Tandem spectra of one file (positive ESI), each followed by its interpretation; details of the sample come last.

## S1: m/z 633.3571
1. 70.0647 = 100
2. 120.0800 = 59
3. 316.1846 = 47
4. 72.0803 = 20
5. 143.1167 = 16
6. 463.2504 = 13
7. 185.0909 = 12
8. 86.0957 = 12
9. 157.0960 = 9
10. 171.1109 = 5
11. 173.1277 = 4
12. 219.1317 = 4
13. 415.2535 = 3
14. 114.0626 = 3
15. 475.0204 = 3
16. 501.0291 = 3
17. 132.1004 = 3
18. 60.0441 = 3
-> Ion C31H49N6O8+, likely [M+H]+ of C31H48N6O8; structure open. Likely class: Polypeptides. Estimated probability 0.86. RT = 278 s.
Chance of each structure for C31H48N6O8 [M+H]+: CCC(C)C(NC(=O)C(CO)NC(=O)C1CCCN1C(=O)C(Cc1ccccc1)NC(=O)C(NC(=O)C(C)N)C(C)C)C(=O)O (0.10); CC(C)CC(NC(=O)C(CO)NC(=O)C1CCCN1C(=O)C(Cc1ccccc1)NC(=O)C(NC(=O)C(C)N)C(C)C)C(=O)O (in silico) (0.04); none of these (0.86)
Fragment ions: 463.2504 C23H35N4O6+; 316.1846 C14H26N3O5+; 219.1317 C9H19N2O4+; 185.0909 C8H13N2O3+; 173.1277 C8H17N2O2+; 171.1109 C8H15N2O2+; 157.0960 C7H13N2O2+; 143.1167 C7H15N2O+; 120.0800 C8H10N+; 86.0957 C5H12N+; 72.0803 C4H10N+; 70.0647 C4H8N+

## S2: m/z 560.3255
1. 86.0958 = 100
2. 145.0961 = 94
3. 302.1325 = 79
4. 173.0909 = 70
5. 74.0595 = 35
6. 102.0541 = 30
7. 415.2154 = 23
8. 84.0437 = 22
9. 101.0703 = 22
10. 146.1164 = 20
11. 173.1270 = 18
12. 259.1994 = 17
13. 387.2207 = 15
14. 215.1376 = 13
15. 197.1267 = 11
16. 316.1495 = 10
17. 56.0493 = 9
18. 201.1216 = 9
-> [M+H]+ of C25H45N5O9; a weak lead is CCC(C)C(NC(=O)C(CC(C)C)NC(=O)C(N)CO)C(=O)NC(CC(=O)O)C(=O)NC(CC(C)C)C(=O)O or something close to it. This scan alone may not settle the call. Estimated probability 0.51. RT = 278 s.
Fragment ions: 415.2154 C18H31N4O7+; 387.2207 C17H31N4O6+; 302.1325 C12H20N3O6+; 259.1994 C13H27N2O3+; 215.1376 C10H19N2O3+; 201.1216 C9H17N2O3+; 197.1267 C10H17N2O2+; 173.1270 C8H17N2O2+; 173.0909 C7H13N2O3+; 146.1164 C7H16NO2+; 145.0961 C6H13N2O2+; 102.0541 C4H8NO2+; 101.0703 C4H9N2O+; 86.0958 C5H12N+; 84.0437 C4H6NO+; 74.0595 C3H8NO+; 56.0493 C3H6N+

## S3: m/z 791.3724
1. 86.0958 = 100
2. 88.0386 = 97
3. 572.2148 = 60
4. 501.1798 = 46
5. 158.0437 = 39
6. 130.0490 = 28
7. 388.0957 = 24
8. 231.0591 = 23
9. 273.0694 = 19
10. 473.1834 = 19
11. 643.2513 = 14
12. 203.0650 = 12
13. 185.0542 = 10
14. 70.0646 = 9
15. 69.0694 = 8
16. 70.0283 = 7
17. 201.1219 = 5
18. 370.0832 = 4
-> Tentative composition C32H55N8O15+. Estimated probability 0.65. RT = 271 s.
Fragment ions: 572.2148 C23H34N5O12+; 273.0694 C10H13N2O7+; 231.0591 C8H11N2O6+; 203.0650 C7H11N2O5+; 201.1219 C9H17N2O3+; 185.0542 C7H9N2O4+; 158.0437 C6H8NO4+; 130.0490 C5H8NO3+; 88.0386 C3H6NO2+; 86.0958 C5H12N+; 70.0646 C4H8N+; 70.0283 C3H4NO+; 69.0694 C5H9+

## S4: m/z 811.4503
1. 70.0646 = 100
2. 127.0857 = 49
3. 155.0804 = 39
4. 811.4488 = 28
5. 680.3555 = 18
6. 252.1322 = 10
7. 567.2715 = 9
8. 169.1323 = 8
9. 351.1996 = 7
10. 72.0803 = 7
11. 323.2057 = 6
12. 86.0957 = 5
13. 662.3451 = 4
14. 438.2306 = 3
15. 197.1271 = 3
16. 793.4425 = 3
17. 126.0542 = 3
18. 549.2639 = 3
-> Tentative composition C37H63N8O12+. Estimated probability 0.65. RT = 271 s.
Fragment ions: 811.4488 C37H63N8O12+ (precursor); 252.1322 C12H18N3O3+; 169.1323 C9H17N2O+; 155.0804 C7H11N2O2+; 127.0857 C6H11N2O+; 86.0957 C5H12N+; 72.0803 C4H10N+; 70.0646 C4H8N+

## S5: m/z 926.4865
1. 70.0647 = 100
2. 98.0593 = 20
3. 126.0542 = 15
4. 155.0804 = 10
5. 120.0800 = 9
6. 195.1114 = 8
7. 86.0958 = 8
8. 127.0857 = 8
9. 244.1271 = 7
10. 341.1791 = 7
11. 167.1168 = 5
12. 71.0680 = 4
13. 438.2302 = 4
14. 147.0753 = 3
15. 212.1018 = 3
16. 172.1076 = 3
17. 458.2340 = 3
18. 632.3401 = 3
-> Fragments with one fitting formula: 167.1168 C9H15N2O+, 155.0804 C7H11N2O2+, 127.0857 C6H11N2O+, 126.0542 C6H8NO2+, 120.0800 C8H10N+, 98.0593 C5H8NO+, 86.0958 C5H12N+, 70.0647 C4H8N+. Commonly read as 70.0647 (proline immonium), though other structures fit. RT = 290 s

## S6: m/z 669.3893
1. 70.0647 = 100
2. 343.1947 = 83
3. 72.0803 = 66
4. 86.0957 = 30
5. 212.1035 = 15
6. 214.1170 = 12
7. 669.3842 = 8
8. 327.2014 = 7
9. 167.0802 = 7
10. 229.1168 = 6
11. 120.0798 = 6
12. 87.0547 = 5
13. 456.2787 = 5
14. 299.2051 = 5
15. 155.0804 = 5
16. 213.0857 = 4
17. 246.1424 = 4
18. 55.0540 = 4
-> Ion C30H53N8O9+, likely [M+H]+ of C30H52N8O9; structure open. Estimated probability 0.80. RT = 270 s.
Fragment ions: 669.3842 C30H53N8O9+ (precursor); 456.2787 C21H38N5O6+; 299.2051 C14H27N4O3+; 246.1424 C10H20N3O4+; 214.1170 C9H16N3O3+; 167.0802 C8H11N2O2+; 155.0804 C7H11N2O2+; 120.0798 C8H10N+; 87.0547 C3H7N2O+; 86.0957 C5H12N+; 72.0803 C4H10N+; 70.0647 C4H8N+

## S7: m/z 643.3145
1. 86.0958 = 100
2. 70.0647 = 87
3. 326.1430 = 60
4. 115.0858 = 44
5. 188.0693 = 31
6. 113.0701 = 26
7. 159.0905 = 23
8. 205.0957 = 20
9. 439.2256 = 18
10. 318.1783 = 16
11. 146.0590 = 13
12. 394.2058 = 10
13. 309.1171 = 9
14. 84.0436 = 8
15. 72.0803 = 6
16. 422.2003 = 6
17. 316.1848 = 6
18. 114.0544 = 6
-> Ion C30H43N8O8+, likely [M+H]+ of C30H42N8O8; structure open. Likely class: Polypeptides. Estimated probability 0.89. RT = 274 s.
Fragment ions: 439.2256 C19H31N6O6+; 422.2003 C19H28N5O6+; 394.2058 C18H28N5O5+; 326.1430 C13H20N5O5+; 318.1783 C17H24N3O3+; 205.0957 C11H13N2O2+; 188.0693 C11H10NO2+; 159.0905 C10H11N2+; 146.0590 C9H8NO+; 115.0858 C5H11N2O+; 114.0544 C5H8NO2+; 113.0701 C5H9N2O+; 86.0958 C5H12N+; 84.0436 C4H6NO+; 72.0803 C4H10N+; 70.0647 C4H8N+

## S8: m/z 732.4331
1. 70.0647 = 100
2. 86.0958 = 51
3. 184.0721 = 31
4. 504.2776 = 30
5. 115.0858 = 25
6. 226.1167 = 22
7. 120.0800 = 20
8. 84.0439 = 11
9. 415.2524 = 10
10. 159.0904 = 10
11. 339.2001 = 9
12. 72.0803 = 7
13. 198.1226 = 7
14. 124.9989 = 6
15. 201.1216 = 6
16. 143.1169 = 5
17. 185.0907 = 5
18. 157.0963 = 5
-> Fragments with one fitting formula: 159.0904 C10H11N2+, 143.1169 C7H15N2O+, 120.0800 C8H10N+, 115.0858 C5H11N2O+, 86.0958 C5H12N+, 84.0439 C4H6NO+, 72.0803 C4H10N+, 70.0647 C4H8N+. Commonly read as 120.0800 (phenylalanine immonium), 70.0647 (proline immonium), though other structures fit. RT = 289 s

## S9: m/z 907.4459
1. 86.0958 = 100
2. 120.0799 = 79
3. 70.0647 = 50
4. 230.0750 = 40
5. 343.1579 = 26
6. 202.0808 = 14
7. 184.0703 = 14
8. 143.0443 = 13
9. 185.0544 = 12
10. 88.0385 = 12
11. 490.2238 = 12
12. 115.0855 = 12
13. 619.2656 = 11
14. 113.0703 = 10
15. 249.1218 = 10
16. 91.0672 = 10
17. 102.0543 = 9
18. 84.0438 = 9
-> Ion C40H63N10O14+, likely [M+H]+ of C40H62N10O14; structure open. Likely class: Carboxylic acids and derivatives. Estimated probability 0.77. RT = 273 s.
Fragment ions: 249.1218 C13H17N2O3+; 230.0750 C8H12N3O5+; 202.0808 C7H12N3O4+; 185.0544 C7H9N2O4+; 184.0703 C7H10N3O3+; 143.0443 C5H7N2O3+; 120.0799 C8H10N+; 115.0855 C5H11N2O+; 113.0703 C5H9N2O+; 102.0543 C4H8NO2+; 88.0385 C3H6NO2+; 86.0958 C5H12N+; 84.0438 C4H6NO+; 70.0647 C4H8N+

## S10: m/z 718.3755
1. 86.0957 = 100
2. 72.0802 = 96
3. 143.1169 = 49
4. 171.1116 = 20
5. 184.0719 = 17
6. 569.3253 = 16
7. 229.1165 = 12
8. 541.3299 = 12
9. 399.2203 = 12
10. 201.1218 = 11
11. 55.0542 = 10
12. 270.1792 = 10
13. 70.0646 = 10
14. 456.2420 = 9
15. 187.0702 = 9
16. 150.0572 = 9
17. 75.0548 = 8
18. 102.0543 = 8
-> Fragments with one fitting formula: 143.1169 C7H15N2O+, 102.0543 C4H8NO2+, 86.0957 C5H12N+, 75.0548 C2H7N2O+, 72.0802 C4H10N+, 70.0646 C4H8N+, 55.0542 C4H7+. RT = 271 s

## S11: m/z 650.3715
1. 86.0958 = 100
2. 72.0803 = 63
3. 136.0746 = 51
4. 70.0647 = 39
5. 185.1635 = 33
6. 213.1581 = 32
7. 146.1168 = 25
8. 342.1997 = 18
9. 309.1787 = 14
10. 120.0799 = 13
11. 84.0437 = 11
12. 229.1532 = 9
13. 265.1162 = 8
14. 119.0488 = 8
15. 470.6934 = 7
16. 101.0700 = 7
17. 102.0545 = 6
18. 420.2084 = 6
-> Fragments with one fitting formula: 146.1168 C7H16NO2+, 120.0799 C8H10N+, 102.0545 C4H8NO2+, 101.0700 C4H9N2O+, 86.0958 C5H12N+, 84.0437 C4H6NO+, 72.0803 C4H10N+, 70.0647 C4H8N+. Commonly read as 86.0958 (leucine or isoleucine immonium), 70.0647 (proline immonium), though other structures fit. RT = 290 s

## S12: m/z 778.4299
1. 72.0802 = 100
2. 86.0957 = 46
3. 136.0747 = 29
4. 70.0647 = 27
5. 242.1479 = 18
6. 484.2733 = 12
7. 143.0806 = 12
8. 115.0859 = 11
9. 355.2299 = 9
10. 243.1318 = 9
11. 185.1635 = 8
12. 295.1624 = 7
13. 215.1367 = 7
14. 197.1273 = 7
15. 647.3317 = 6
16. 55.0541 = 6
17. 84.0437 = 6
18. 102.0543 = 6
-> Tentative composition C37H60N7O11+. Estimated probability 0.60. RT = 279 s.
Fragment ions: 295.1624 C15H23N2O4+; 243.1318 C11H19N2O4+; 242.1479 C11H20N3O3+; 215.1367 C10H19N2O3+; 197.1273 C10H17N2O2+; 185.1635 C10H21N2O+; 143.0806 C6H11N2O2+; 136.0747 C8H10NO+; 115.0859 C5H11N2O+; 102.0543 C4H8NO2+; 86.0957 C5H12N+; 84.0437 C4H6NO+; 72.0802 C4H10N+; 70.0647 C4H8N+; 55.0541 C4H7+

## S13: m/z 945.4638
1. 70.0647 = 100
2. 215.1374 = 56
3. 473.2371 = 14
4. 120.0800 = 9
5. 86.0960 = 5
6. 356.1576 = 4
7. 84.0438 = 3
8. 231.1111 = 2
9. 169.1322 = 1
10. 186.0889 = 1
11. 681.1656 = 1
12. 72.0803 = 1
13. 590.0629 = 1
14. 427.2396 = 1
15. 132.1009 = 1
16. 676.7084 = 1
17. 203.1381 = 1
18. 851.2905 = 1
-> Ion C48H65N8O12+, likely [2M+H]+ of C24H32N4O6; structure open. This ion alone may not settle the call. Estimated probability 0.86. RT = 284 s.
Fragment ions: 215.1374 C10H19N2O3+; 120.0800 C8H10N+; 86.0960 C5H12N+; 70.0647 C4H8N+

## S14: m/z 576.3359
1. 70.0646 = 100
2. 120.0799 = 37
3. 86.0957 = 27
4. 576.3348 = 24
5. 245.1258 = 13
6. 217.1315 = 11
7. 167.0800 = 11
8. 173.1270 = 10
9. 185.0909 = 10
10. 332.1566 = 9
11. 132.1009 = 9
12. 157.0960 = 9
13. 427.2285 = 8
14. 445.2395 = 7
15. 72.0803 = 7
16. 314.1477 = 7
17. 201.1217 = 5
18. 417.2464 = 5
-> [M+H]+ of C29H45N5O7; a weak lead is CCC(C)C(NC(=O)C(CO)NC(=O)C1CCCN1C(=O)C(CC(C)C)NC(=O)C(N)Cc1ccccc1)C(=O)O or something close to it. Estimated probability 0.53. RT = 295 s.
Fragment ions: 576.3348 C29H46N5O7+ (precursor); 445.2395 C23H33N4O5+; 417.2464 C22H33N4O4+; 332.1566 C17H22N3O4+; 314.1477 C17H20N3O3+; 245.1258 C14H17N2O2+; 217.1315 C13H17N2O+; 201.1217 C9H17N2O3+; 185.0909 C8H13N2O3+; 173.1270 C8H17N2O2+; 167.0800 C8H11N2O2+; 157.0960 C7H13N2O2+; 132.1009 C6H14NO2+; 120.0799 C8H10N+; 86.0957 C5H12N+; 72.0803 C4H10N+; 70.0646 C4H8N+

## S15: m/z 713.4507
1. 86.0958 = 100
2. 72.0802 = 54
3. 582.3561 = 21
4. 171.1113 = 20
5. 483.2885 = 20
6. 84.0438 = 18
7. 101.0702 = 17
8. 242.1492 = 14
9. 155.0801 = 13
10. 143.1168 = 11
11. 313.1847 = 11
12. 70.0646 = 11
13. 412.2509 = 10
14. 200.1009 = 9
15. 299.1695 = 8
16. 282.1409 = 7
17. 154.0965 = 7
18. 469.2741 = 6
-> Tentative composition C33H61N8O9+. Estimated probability 0.53. RT = 273 s.
Fragment ions: 582.3561 C27H48N7O7+; 483.2885 C22H39N6O6+; 200.1009 C8H14N3O3+; 171.1113 C8H15N2O2+; 155.0801 C7H11N2O2+; 154.0965 C7H12N3O+; 143.1168 C7H15N2O+; 101.0702 C4H9N2O+; 86.0958 C5H12N+; 84.0438 C4H6NO+; 72.0802 C4H10N+; 70.0646 C4H8N+

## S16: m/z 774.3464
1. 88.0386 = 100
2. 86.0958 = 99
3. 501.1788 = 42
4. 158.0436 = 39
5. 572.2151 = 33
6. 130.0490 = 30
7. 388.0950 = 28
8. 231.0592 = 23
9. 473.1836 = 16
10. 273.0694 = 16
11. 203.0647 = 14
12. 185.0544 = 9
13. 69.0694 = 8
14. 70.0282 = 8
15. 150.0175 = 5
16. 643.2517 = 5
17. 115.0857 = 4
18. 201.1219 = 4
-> Ion C32H52N7O15+, likely [M+H]+ of C32H51N7O15; structure open. Estimated probability 0.87. RT = 271 s.
Fragment ions: 572.2151 C23H34N5O12+; 273.0694 C10H13N2O7+; 231.0592 C8H11N2O6+; 203.0647 C7H11N2O5+; 201.1219 C9H17N2O3+; 185.0544 C7H9N2O4+; 158.0436 C6H8NO4+; 150.0175 C7H4NO3+; 130.0490 C5H8NO3+; 115.0857 C5H11N2O+; 88.0386 C3H6NO2+; 86.0958 C5H12N+; 70.0282 C3H4NO+; 69.0694 C5H9+

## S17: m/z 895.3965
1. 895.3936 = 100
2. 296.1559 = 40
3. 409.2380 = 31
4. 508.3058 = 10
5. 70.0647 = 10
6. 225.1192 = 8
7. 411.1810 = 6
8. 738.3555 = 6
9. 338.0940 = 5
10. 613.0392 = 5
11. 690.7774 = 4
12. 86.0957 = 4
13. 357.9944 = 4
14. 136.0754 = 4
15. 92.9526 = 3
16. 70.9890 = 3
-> Fragments with one fitting formula: 136.0754 C8H10NO+, 86.0957 C5H12N+, 70.0647 C4H8N+. Commonly read as 70.0647 (proline immonium), though other structures fit. RT = 293 s

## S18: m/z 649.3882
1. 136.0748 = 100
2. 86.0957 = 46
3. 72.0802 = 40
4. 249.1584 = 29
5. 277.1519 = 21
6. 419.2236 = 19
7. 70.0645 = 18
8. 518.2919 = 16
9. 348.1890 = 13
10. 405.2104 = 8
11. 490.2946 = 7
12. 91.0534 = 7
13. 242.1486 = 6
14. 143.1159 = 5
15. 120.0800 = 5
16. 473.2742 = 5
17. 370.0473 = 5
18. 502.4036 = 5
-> [M+H]+ of C32H52N6O8; a weak lead is CC(C)CC(NC(=O)C(NC(=O)C(C)NC(=O)C(C)NC(=O)C(CC(C)C)NC(=O)C(N)Cc1ccc(O)cc1)C(C)C)C(=O)O or something close to it. Estimated probability 0.52. RT = 277 s.
Chance of each structure for C32H52N6O8 [M+H]+: CC(C)CC(NC(=O)C(NC(=O)C(C)NC(=O)C(C)NC(=O)C(CC(C)C)NC(=O)C(N)Cc1ccc(O)cc1)C(C)C)C(=O)O (0.27); none of these (0.73)
Fragment ions: 518.2919 C26H40N5O6+; 405.2104 C20H29N4O5+; 348.1890 C18H26N3O4+; 277.1519 C15H21N2O3+; 249.1584 C14H21N2O2+; 242.1486 C11H20N3O3+; 136.0748 C8H10NO+; 120.0800 C8H10N+; 91.0534 C7H7+; 86.0957 C5H12N+; 72.0802 C4H10N+; 70.0645 C4H8N+

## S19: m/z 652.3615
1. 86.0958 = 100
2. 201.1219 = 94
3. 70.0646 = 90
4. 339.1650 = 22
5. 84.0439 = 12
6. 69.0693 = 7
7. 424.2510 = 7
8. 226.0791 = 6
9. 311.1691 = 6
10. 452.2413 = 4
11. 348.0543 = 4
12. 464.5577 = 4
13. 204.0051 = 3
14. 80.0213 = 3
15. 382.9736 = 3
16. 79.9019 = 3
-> Fragments with one fitting formula: 86.0958 C5H12N+, 84.0439 C4H6NO+, 70.0646 C4H8N+, 69.0693 C5H9+. Commonly read as 86.0958 (leucine or isoleucine immonium), 70.0646 (proline immonium), though other structures fit. RT = 287 s

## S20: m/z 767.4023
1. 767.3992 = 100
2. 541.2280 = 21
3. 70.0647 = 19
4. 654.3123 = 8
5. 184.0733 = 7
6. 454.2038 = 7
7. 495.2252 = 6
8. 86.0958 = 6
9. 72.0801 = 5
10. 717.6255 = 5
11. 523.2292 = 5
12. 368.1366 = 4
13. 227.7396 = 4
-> Fragments with one fitting formula: 86.0958 C5H12N+, 72.0801 C4H10N+, 70.0647 C4H8N+. Commonly read as 70.0647 (proline immonium), though other structures fit. RT = 288 s

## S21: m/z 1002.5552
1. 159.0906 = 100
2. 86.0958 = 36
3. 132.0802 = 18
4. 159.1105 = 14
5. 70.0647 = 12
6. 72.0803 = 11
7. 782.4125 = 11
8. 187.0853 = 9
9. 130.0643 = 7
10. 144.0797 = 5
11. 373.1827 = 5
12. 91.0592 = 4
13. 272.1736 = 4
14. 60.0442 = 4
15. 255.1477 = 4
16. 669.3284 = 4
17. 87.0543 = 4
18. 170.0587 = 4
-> [M+H]+ of C47H75N11O13; a weak lead is CCC(C)C(NC(=O)C(Cc1c[nH]c2ccccc12)NC(=O)C(C)NC(=O)C(CC(C)C)NC(=O)C(CC(C)C)NC(=O)C(N)CO)C(=O)NC(C(=O)NC(CCC(N)=O)C(=O)NC(C)C(=O)O)C(C)O or something close to it. Estimated probability 0.51. RT = 291 s.
Fragment ions: 272.1736 C16H22N3O+; 187.0853 C11H11N2O+; 159.0906 C10H11N2+; 144.0797 C10H10N+; 132.0802 C9H10N+; 130.0643 C9H8N+; 86.0958 C5H12N+; 72.0803 C4H10N+; 70.0647 C4H8N+; 60.0442 C2H6NO+

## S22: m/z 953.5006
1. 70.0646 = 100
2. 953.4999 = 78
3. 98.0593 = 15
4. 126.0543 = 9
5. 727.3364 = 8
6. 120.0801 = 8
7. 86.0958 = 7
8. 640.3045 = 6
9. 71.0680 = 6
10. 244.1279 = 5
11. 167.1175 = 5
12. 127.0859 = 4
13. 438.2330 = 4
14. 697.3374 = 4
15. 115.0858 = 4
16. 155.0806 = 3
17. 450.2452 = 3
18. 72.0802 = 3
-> Ion C44H70N10NaO12+, likely [M+Na]+ of C44H70N10O12; structure open. This ion alone may not settle the call. Estimated probability 0.72. RT = 295 s.
Fragment ions: 953.4999 C44H70N10NaO12+ (precursor); 167.1175 C9H15N2O+; 127.0859 C6H11N2O+; 126.0543 C6H8NO2+; 120.0801 C8H10N+; 98.0593 C5H8NO+; 86.0958 C5H12N+; 70.0646 C4H8N+

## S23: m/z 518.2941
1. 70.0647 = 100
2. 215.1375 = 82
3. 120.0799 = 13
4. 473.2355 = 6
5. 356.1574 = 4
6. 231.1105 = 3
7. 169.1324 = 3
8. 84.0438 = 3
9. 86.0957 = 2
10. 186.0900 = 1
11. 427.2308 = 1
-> Tentative composition C26H40N5O6+. Estimated probability 0.65. RT = 282 s.
Fragment ions: 473.2355 C24H33N4O6+ (loss of C2H7N); 215.1375 C10H19N2O3+; 120.0799 C8H10N+; 70.0647 C4H8N+

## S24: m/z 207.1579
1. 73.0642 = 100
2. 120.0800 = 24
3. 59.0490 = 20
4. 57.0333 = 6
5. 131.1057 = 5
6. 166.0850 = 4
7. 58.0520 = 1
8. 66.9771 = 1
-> Tentative formulas, best first: C10H23O4+ (score 0.67, explains 68%). The first would be C10H22O4 as [M+H]+. Assuming C10H23O4+: assigned ions: 131.1057 C7H15O2+, 73.0642 C4H9O+, 59.0490 C3H7O+, 57.0333 C3H5O+. RT = 277 s

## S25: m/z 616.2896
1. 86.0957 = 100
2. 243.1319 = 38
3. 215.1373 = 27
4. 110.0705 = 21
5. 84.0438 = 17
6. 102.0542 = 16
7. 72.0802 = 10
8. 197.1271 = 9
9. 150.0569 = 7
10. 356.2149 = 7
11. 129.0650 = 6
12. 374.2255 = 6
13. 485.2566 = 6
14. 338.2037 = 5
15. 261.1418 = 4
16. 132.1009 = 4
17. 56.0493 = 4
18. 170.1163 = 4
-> Tentative composition C28H43N5NaO9+. This ion alone may not settle the call. Estimated probability 0.66. RT = 277 s.
Fragment ions: 261.1418 C11H21N2O5+; 243.1319 C11H19N2O4+; 215.1373 C10H19N2O3+; 197.1271 C10H17N2O2+; 132.1009 C6H14NO2+; 129.0650 C5H9N2O2+; 110.0705 C5H8N3+; 102.0542 C4H8NO2+; 86.0957 C5H12N+; 84.0438 C4H6NO+; 72.0802 C4H10N+; 56.0493 C3H6N+

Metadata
Sample origin: Homo sapiens
Mass spectrometer: Q Exactive
Sample: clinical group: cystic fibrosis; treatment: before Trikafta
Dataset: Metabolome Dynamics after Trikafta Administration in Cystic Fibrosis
Keywords: Cystic fibrosis, TRIKAFTA
